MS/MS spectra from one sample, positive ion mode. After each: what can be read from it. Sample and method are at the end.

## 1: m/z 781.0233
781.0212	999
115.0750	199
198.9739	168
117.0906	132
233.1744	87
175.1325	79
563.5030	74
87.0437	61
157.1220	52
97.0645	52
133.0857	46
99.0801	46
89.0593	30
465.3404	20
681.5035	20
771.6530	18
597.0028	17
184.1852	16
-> Fragments with one fitting formula: 157.1220 C9H17O2+, 117.0906 C6H13O2+, 115.0750 C6H11O2+, 99.0801 C6H11O+, 97.0645 C6H9O+, 89.0593 C4H9O2+, 87.0437 C4H7O2+. No confident formula. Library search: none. Observed at 12.7 min.

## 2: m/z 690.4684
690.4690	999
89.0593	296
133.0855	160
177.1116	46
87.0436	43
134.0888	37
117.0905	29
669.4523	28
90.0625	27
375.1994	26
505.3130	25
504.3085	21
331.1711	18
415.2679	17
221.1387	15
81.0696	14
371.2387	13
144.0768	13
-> Fragments with one fitting formula: 89.0593 C4H9O2+, 87.0436 C4H7O2+. Candidate ion formulas, none certain: C36H65N3NaO8+ (81% of fragment height). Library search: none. Observed at 12.9 min.

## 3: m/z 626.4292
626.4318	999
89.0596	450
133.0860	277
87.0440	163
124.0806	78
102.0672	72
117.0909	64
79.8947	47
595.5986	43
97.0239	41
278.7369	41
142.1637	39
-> Fragments with one fitting formula: 117.0909 C6H13O2+, 89.0596 C4H9O2+, 87.0440 C4H7O2+. Candidate ion formulas, none certain: C34H60NO9+ (62% of fragment height). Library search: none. Observed at 13.0 min.

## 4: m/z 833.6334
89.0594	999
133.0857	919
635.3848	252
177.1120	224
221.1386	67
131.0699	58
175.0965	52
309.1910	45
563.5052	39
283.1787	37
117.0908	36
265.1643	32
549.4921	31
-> Fragments with one fitting formula: 131.0699 C6H11O3+, 89.0594 C4H9O2+. No confident formula. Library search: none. Observed at 13.8 min.

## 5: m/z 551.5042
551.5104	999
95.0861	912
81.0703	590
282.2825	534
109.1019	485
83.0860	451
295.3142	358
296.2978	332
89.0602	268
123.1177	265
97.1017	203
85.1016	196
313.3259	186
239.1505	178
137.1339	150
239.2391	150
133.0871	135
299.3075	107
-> Fragments with one fitting formula: 97.1017 C7H13+, 95.0861 C7H11+, 89.0602 C4H9O2+, 85.1016 C6H13+, 83.0860 C6H11+, 81.0703 C6H9+. No confident formula. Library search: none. Observed at 13.9 min.

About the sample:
Source: Burkholderia
Acquired on: Orbitrap ID-X
Sample metadata: method: Orbitrap ID-X LC-MS/MS; extract: XAD resin
Title: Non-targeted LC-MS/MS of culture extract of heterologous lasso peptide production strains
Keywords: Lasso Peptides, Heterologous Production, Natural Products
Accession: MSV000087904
